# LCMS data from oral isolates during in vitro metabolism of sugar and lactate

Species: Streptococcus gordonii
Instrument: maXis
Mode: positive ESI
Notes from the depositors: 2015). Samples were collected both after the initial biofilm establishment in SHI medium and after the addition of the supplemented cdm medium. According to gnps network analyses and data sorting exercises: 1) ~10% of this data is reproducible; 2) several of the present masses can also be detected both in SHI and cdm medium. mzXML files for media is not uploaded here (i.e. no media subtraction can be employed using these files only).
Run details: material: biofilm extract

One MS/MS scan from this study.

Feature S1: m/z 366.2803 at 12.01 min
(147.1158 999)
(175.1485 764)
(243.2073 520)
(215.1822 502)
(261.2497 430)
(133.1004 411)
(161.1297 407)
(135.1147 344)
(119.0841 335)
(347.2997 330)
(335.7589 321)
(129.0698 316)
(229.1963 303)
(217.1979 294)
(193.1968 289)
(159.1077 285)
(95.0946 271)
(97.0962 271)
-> No annotation.
